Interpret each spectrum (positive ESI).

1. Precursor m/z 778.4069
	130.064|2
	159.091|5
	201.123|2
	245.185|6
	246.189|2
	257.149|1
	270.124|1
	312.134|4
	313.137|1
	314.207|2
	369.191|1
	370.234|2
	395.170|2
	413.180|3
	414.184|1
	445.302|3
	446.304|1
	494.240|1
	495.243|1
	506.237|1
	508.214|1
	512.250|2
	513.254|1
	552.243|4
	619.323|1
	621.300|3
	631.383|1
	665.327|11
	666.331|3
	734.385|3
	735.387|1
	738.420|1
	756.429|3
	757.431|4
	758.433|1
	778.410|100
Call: Tentative composition C38H57N7NaO9+. This ion alone may not settle the call. (p = 0.55). Observed at 7.9 min.
Assigned peaks: 130.064 = C9H8N+ | 159.091 = C10H11N2+ | 738.420 = C38H56N7O8+ (loss of HNaO) | 778.410 = C38H57N7NaO9+ (precursor)

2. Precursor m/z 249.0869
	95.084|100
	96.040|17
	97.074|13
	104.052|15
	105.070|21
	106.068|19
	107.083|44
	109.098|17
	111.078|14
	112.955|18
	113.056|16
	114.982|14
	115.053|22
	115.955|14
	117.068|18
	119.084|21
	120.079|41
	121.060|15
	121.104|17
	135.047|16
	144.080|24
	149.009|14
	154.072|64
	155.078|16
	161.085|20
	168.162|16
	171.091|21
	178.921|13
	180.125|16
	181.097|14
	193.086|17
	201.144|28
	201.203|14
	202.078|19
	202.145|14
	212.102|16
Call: Tentative formulas, best first: C12H13N2O4+ (score 0.29, explains 58%). Observed at 7.8 min.

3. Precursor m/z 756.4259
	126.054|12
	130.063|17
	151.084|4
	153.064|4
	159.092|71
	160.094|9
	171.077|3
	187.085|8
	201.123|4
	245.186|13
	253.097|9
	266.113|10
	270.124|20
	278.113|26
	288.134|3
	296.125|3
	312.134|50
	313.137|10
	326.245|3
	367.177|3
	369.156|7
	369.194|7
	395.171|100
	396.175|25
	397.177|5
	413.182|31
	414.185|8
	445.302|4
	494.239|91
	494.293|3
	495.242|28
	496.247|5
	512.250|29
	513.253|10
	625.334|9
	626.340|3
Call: Ion C38H58N7O9+, likely [M+H]+ of C38H57N7O9; structure open. (p = 0.89). Observed at 7.6 min.
Assigned peaks: 126.054 = C6H8NO2+ | 130.063 = C9H8N+ | 159.092 = C10H11N2+ | 187.085 = C11H11N2O+

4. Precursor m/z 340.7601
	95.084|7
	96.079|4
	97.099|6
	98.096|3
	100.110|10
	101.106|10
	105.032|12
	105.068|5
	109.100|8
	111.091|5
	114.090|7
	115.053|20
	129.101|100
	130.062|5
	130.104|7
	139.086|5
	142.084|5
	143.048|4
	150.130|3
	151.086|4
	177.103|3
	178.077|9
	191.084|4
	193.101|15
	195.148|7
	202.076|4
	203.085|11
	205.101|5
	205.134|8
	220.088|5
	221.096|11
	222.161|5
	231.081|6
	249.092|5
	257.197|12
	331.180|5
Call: By mass alone: 101.106 C5H13N2+, 100.110 C6H14N+, 97.099 C7H13+. Observed at 7.8 min.

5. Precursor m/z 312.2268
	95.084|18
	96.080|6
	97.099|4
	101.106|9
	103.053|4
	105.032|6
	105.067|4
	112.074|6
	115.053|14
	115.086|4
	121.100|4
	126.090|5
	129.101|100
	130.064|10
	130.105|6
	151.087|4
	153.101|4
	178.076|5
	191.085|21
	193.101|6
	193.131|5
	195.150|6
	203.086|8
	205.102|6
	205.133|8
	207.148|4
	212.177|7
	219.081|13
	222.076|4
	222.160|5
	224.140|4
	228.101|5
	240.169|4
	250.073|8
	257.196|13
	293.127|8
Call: By mass alone: 101.106 C5H13N2+. Tentative formulas, best first: C16H30N3O3+ (score 0.09, explains 60%). Observed at 7.2 min.

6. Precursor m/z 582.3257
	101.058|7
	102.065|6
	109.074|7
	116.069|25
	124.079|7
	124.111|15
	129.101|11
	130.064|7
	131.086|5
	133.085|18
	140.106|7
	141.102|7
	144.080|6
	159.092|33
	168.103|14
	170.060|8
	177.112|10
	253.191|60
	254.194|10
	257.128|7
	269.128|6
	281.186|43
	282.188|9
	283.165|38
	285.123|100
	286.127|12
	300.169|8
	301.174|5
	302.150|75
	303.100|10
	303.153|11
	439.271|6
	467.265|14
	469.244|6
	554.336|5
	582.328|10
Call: By mass alone: 144.080 C10H10N+, 116.069 C5H10NO2+. Observed at 8.1 min.

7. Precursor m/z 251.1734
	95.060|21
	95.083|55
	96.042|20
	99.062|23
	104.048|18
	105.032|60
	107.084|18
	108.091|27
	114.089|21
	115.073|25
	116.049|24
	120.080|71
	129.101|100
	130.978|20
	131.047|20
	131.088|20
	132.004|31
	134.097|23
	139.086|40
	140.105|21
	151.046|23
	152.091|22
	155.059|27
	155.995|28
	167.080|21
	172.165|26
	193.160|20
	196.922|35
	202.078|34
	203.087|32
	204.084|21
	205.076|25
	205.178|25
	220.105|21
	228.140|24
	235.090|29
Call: Tentative formulas, best first: C14H23N2O2+ (score 0.13, explains 40%). Observed at 7.6 min.

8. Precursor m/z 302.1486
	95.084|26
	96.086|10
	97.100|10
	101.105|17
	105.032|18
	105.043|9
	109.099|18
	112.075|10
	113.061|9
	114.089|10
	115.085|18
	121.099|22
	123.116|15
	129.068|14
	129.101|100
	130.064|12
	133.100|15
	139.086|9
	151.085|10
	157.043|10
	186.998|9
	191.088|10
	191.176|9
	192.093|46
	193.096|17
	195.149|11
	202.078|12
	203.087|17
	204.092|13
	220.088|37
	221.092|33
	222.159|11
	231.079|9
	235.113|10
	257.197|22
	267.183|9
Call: Tentative formulas, best first: C16H20N3O3+ (score 0.69, explains 83%). If right, neutral C16H19N3O3, [M+H]+. Assuming C16H20N3O3+: assigned ions: 151.085 C8H11N2O+, 139.086 C7H11N2O+, 133.100 C10H13+, 130.064 C9H8N+, 129.068 C10H9+, 123.116 C9H15+, 121.099 C9H13+, 115.085 C5H11N2O+, 114.089 C6H12NO+, 112.075 C6H10NO+, 109.099 C8H13+, 105.043 C6H5N2+, 105.032 C7H5O+, 101.105 C5H13N2+, 97.100 C7H13+, 95.084 C7H11+. Observed at 7.7 min.

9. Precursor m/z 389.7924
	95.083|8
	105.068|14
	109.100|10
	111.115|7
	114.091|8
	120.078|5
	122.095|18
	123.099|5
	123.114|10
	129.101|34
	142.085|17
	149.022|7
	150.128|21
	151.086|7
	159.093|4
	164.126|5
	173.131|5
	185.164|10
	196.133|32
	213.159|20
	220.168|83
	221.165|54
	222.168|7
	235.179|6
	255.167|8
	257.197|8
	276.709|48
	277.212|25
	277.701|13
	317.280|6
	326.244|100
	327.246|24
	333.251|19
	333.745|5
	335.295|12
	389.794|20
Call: By mass alone: 164.126 C7H18NO3+, 150.128 C10H16N+, 111.115 C8H15+. Observed at 8.0 min.

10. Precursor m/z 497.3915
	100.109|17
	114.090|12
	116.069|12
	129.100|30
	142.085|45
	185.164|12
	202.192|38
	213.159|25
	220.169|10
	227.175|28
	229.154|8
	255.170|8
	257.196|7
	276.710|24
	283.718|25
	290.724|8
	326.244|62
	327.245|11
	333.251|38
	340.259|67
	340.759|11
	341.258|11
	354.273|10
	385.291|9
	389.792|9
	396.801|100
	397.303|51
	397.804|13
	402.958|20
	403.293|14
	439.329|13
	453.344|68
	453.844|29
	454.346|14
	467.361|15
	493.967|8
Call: By mass alone: 116.069 C5H10NO2+, 100.109 C6H14N+. Observed at 7.1 min.

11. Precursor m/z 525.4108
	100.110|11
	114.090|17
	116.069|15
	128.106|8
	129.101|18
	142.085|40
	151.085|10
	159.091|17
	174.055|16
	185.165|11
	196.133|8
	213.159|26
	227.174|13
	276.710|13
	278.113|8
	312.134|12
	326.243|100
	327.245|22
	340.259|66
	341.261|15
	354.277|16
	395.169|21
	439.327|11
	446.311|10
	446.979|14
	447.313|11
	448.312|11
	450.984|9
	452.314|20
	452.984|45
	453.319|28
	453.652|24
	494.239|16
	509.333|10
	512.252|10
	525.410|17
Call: By mass alone: 116.069 C5H10NO2+, 100.110 C6H14N+. Observed at 7.5 min.

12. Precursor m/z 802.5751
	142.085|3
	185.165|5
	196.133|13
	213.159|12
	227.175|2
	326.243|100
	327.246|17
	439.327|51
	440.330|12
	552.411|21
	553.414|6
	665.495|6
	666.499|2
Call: Tentative composition C43H76N7O7+. Likely class: Carboxylic acids and derivatives. (p = 0.70). Observed at 7.5 min.
Assigned peaks: 185.165 = C10H21N2O+ | 196.133 = C11H18NO2+

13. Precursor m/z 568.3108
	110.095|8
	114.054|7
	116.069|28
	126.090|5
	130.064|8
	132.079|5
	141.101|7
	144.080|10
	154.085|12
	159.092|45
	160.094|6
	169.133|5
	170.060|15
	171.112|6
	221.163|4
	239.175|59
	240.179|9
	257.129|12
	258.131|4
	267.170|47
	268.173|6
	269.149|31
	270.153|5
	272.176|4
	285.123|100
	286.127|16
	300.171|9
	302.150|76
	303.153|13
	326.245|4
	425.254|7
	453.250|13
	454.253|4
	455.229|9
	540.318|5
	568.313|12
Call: By mass alone: 144.080 C10H10N+, 116.069 C5H10NO2+. Observed at 7.7 min.

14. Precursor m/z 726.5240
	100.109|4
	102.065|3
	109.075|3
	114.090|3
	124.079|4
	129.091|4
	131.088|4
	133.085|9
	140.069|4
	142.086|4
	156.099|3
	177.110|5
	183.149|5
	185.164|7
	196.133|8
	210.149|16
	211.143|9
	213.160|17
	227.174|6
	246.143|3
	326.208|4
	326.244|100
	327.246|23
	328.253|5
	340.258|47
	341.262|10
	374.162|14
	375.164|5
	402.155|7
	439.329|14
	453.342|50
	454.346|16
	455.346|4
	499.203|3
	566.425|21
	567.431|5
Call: Ion C40H68N7O5+, likely [M+H]+ of C40H67N7O5; structure open. (p = 0.73). Observed at 8.1 min.
Assigned peaks: 142.086 = C7H12NO2+ | 183.149 = C10H19N2O+ | 185.164 = C10H21N2O+ | 196.133 = C11H18NO2+ | 210.149 = C12H20NO2+ | 211.143 = C11H19N2O2+ | 227.174 = C12H23N2O2+ | 328.253 = C17H34N3O3+ | 439.329 = C28H43N2O2+

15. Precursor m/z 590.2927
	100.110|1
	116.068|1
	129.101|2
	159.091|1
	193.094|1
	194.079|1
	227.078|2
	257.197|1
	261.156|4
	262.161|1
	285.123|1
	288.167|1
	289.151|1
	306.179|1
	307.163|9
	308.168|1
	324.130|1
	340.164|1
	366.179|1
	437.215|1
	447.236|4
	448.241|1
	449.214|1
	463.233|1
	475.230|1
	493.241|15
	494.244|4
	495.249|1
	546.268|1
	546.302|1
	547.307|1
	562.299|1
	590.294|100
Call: Ion C32H40N5O6+, likely [M+H]+ of C32H39N5O6; structure open. This scan alone may not settle the call. (p = 0.84). Observed at 7.7 min.
Assigned peaks: 159.091 = C10H11N2+ | 193.094 = C10H13N2O2+ | 194.079 = C10H12NO3+ | 306.179 = C16H24N3O3+ | 475.230 = C27H31N4O4+ | 493.241 = C27H33N4O5+ (loss of C5H7NO) | 546.268 = C30H36N5O5+ (loss of C2H4O) | 546.302 = C31H40N5O4+ (loss of CO2) | 562.299 = C31H40N5O5+ (loss of CO) | 590.294 = C32H40N5O6+ (precursor)

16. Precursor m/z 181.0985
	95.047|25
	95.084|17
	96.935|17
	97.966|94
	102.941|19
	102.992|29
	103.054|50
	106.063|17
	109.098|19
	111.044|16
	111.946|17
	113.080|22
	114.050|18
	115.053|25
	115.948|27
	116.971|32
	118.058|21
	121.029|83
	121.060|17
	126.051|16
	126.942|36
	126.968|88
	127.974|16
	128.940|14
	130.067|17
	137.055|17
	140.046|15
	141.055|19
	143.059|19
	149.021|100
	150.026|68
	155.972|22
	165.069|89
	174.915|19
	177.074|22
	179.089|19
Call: Tentative composition C14H13+. The call may need more than this one scan. Much of the strong signal is not assigned to this ion. Observed at 7.8 min.

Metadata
Sample origin: Xenorhabdus
Acquired on: impact
Study design: UPLC-HRMS screen of 30 entomopathogenic bacterial strains of the genera Xenorhabdus and Photorhabdus. Culture extracts of each strain were measured alongside blanks and medium controls to compare their metabolite profiles.
Preparation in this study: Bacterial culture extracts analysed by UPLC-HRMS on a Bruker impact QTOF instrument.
Dataset: Xenorhabdus Photorhabdus GoetheUni
Repository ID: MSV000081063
